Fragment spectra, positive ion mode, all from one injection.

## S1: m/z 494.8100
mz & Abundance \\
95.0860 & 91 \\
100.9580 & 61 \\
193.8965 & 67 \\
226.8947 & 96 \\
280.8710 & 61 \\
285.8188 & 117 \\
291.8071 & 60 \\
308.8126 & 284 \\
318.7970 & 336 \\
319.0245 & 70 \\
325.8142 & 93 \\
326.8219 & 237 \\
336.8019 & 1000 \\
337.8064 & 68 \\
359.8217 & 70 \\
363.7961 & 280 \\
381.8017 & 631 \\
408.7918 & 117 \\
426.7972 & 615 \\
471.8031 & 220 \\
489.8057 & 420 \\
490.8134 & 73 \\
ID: Reads as inorganic or metal-containing ion. Estimated probability 0.80. RT = 9.8 min

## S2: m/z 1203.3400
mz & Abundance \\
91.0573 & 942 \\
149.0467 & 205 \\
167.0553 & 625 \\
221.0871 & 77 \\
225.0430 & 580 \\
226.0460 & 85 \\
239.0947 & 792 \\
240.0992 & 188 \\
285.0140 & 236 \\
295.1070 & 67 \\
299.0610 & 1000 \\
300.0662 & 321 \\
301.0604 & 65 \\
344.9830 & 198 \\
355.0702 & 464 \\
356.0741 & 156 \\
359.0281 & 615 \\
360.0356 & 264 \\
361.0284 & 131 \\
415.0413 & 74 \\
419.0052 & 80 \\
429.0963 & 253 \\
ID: Reads as siloxane background ion. Estimated probability 0.95. RT = 9.9 min

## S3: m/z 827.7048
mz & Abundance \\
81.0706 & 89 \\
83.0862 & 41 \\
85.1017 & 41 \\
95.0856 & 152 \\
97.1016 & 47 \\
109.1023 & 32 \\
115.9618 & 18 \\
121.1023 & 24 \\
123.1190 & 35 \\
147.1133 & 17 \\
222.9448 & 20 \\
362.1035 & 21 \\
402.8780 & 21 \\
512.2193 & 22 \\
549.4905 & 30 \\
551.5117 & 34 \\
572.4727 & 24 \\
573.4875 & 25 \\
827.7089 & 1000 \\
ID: Small ions: 121.1023 C9H13+, 109.1023 C8H13+, 97.1016 C7H13+, 85.1017 C6H13+, 83.0862 C6H11+, 81.0706 C6H9+. No confident formula. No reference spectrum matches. RT = 10.0 min

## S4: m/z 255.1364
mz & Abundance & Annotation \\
81.0455 & 205 & C4H5N2+ loss of C9H10N4 \\
81.0702 & 624 & C6H9+ loss of C7H6N6 \\
83.0864 & 395 & C6H11+ loss of C7H4N6 \\
85.1018 & 259 &  \\
95.0865 & 553 & C7H11+ loss of C6H4N6 \\
97.1019 & 401 &  \\
107.0866 & 402 & C8H11+ loss of C5H4N6 \\
109.1026 & 375 &  \\
121.1022 & 401 & C9H13+ loss of C4H2N6 \\
134.0723 & 359 & C7H8N3+ loss of C6H7N3 \\
135.1187 & 423 &  \\
149.1333 & 232 &  \\
161.0843 & 374 &  \\
173.0845 & 670 &  \\
174.0792 & 303 & C8H8N5+ loss of C5H7N \\
175.0999 & 338 & C9H11N4+ loss of C4H4N2 \\
195.1403 & 340 &  \\
213.0907 & 290 & C10H9N6+ loss of C3H6 \\
214.1100 & 1000 & C11H12N5+ loss of C2H3N \\
215.1055 & 267 & C10H11N6+ loss of C3H4 \\
219.2145 & 364 &  \\
255.1361 & 753 & precursor \\
ID: Ion formula probably C13H15N6+. This ion alone may not settle the call. Estimated probability 0.89. RT = 10.0 min

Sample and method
Acquired on: Q Exactive
Run type: blank
Data set: hair follicles propimycin detection
